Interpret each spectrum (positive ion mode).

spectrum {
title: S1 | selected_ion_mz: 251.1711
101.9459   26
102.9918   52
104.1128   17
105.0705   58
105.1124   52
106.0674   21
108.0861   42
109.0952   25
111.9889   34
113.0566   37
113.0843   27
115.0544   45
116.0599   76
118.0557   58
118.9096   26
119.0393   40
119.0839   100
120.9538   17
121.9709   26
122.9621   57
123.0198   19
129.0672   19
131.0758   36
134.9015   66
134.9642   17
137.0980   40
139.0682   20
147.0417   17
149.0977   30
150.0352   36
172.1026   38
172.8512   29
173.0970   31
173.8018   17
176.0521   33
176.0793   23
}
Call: Precursor loses C6H10O4 to 105.1124. tR 291 s.

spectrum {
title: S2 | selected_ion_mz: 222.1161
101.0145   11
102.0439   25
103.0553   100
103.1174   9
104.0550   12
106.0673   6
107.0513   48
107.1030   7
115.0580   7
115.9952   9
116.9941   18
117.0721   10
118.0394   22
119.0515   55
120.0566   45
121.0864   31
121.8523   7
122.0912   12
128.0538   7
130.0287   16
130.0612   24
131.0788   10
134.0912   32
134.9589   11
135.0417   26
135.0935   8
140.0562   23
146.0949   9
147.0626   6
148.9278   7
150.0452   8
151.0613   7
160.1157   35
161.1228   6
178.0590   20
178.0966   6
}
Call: Fragments with one fitting formula: 121.0864 C5H13O3+. tR 301 s.

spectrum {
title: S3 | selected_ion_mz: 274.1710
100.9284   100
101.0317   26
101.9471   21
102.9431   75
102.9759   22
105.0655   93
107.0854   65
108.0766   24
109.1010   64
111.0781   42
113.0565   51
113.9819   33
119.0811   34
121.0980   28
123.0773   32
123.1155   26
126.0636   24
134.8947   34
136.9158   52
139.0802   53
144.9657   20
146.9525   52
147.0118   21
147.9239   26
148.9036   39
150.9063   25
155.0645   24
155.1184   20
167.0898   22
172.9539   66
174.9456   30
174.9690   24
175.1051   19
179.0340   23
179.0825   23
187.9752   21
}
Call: Fragments with one fitting formula: 155.1184 C8H15N2O+. tR 302 s.

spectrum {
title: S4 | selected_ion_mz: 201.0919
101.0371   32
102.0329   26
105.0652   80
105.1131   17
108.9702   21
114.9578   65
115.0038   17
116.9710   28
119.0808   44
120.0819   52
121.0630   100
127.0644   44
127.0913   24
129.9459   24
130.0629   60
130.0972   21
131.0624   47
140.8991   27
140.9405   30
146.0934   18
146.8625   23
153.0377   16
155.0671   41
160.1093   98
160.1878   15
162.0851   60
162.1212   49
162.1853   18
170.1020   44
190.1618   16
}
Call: Precursor loses C2H2O3 to 127.0913. Fragments with one fitting formula: 130.0972 C5H12N3O+. tR 299 s.

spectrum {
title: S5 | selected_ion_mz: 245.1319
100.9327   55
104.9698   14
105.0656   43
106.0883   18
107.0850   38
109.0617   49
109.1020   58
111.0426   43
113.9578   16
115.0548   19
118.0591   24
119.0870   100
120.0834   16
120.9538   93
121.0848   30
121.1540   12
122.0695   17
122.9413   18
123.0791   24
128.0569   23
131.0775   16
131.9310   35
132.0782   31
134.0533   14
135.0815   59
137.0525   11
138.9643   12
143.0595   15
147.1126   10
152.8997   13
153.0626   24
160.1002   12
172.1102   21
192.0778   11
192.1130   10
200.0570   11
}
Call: Fragments with one fitting formula: 147.1126 C6H15N2O2+, 105.0656 C3H9N2O2+. tR 280 s.

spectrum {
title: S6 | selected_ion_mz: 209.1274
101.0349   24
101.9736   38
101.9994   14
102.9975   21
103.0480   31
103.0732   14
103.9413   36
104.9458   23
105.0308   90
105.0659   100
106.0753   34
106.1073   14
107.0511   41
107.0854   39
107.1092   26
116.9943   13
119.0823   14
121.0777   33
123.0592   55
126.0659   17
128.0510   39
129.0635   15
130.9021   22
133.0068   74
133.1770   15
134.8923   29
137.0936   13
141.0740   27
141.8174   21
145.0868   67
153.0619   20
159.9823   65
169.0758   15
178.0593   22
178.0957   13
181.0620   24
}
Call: Possibly a dimer of the ion at 105.0659. Fragments with one fitting formula: 107.0854 C8H11+, 105.0659 C3H9N2O2+, 101.0349 C3H5N2O2+. tR 290 s.

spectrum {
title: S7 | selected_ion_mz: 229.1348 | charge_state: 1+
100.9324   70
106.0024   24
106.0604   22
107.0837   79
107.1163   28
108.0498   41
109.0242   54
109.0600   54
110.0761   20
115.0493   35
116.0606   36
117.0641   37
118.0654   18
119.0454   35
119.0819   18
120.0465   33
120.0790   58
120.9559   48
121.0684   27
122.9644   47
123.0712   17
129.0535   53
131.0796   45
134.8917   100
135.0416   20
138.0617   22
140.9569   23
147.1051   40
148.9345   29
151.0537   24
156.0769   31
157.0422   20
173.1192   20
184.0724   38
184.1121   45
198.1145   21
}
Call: Precursor loses CH3NO to 184.1121. tR 298 s.

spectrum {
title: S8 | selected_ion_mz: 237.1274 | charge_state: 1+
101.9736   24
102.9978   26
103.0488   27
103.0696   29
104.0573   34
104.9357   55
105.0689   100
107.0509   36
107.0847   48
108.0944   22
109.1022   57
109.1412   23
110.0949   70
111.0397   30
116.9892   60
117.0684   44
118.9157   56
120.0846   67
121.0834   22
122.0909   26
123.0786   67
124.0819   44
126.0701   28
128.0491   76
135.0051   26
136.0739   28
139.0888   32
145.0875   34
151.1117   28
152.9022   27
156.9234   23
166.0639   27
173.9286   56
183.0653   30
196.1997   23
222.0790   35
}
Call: Unknown. tR 294 s.

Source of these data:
Listed for the study as a whole: rat, mouse
Instrument: 6530 QTOF/MS
Preparation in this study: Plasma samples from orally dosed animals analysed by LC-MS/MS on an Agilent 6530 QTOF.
Run details: time: 4 h; material: plasma
Dataset: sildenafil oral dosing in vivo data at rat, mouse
